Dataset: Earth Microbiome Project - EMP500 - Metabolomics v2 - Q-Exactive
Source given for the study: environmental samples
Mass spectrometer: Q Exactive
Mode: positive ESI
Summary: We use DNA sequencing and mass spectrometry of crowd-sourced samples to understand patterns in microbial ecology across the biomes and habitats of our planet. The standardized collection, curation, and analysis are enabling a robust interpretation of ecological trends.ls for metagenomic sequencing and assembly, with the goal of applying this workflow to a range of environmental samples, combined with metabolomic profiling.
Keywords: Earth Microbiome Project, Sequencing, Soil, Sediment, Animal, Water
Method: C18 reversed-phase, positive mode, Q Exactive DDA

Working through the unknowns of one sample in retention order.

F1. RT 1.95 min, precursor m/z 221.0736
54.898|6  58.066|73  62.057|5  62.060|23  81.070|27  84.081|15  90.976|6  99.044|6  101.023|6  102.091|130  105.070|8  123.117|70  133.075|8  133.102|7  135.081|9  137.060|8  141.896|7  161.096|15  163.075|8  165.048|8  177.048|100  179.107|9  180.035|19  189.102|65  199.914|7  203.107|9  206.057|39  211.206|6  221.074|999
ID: Tentative composition C11H13N2OS+. Confidence 0.51.
Assigned peaks: 58.066: C3H8N+ (loss of C8H5NOS) | 62.060: C2H8NO+ (loss of C9H5NS) | 81.070: C6H9+ (loss of C5H4N2OS) | 84.081: C5H10N+ (loss of C6H3NOS) | 105.070: C8H9+ (loss of C3H4N2OS) | 133.075: C8H9N2+ (loss of C3H4OS) | 133.102: C10H13+ (loss of CN2OS) | 135.081: C9H11O+ (loss of C2H2N2S) | 161.096: C11H13O+ (loss of N2S) | 165.048: C8H9N2S+ (loss of C3H4O) | 177.048: C9H9N2S+ (loss of C2H4O) | 180.035: C8H8N2OS+• | 189.102: C11H13N2O+ (loss of S) | 221.074: C11H13N2OS+ precursor

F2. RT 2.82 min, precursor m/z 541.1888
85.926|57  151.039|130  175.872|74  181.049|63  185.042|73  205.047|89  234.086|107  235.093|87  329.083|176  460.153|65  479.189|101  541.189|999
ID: Tentative composition C23H34NaO13+. Confidence 0.86.
Assigned peaks: 151.039: C8H7O3+ | 181.049: C9H9O4+ | 185.042: C6H10NaO5+ | 205.047: C9H10NaO4+ | 234.086: C11H15NaO4+• | 235.093: C11H16NaO4+ | 329.083: C12H18NaO9+ | 479.189: C22H32NaO10+ (loss of CH2O3) | 541.189: C23H34NaO13+ precursor

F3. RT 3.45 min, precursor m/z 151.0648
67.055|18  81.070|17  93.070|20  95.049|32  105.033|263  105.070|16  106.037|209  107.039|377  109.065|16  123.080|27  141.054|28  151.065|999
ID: Formula: undetermined. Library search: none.
